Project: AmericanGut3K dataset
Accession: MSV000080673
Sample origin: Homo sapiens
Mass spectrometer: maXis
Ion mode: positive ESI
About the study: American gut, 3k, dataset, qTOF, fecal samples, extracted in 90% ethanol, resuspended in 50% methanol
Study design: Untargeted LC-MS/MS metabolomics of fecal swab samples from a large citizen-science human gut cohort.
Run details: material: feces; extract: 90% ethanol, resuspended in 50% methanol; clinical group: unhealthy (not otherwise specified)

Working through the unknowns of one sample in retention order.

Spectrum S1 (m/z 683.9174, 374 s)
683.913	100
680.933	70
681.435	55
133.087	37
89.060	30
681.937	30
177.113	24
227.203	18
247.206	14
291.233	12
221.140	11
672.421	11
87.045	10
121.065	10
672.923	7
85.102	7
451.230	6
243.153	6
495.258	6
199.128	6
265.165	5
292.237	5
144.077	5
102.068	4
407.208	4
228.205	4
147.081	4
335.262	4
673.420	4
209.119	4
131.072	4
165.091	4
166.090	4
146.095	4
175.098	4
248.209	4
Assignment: Low-mass fragments fit 144.077 C5H10N3O2+, 133.087 C6H13O3+, 89.060 C4H9O2+, 87.045 C4H7O2+, 85.102 C6H13+. Often a marker: 133.087 (polyethylene glycol unit), 89.060 (polyethylene glycol unit); isomers are possible. No formula scored well. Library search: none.

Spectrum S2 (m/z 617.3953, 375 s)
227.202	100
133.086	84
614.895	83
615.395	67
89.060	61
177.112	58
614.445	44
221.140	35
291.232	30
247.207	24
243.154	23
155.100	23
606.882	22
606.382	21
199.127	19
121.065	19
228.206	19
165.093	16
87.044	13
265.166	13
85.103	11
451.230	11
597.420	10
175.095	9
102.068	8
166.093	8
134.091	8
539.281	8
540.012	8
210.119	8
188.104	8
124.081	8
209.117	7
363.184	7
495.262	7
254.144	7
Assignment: Low-mass fragments fit 165.093 C10H13O2+, 89.060 C4H9O2+, 87.044 C4H7O2+, 85.103 C6H13+. Often a marker: 89.060 (polyethylene glycol unit); isomers are possible. No formula scored well. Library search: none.

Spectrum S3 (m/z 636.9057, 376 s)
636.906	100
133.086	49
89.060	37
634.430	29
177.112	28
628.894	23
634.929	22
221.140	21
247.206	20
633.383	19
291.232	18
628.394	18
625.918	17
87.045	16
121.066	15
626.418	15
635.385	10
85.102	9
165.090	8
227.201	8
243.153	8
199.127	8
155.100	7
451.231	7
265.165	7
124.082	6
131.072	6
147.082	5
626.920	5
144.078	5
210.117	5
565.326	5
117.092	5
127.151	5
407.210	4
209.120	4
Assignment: Low-mass fragments fit 131.072 C6H11O3+, 121.066 C8H9O+, 89.060 C4H9O2+, 87.045 C4H7O2+, 85.102 C6H13+. Often a marker: 89.060 (polyethylene glycol unit); isomers are possible. No formula scored well. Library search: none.
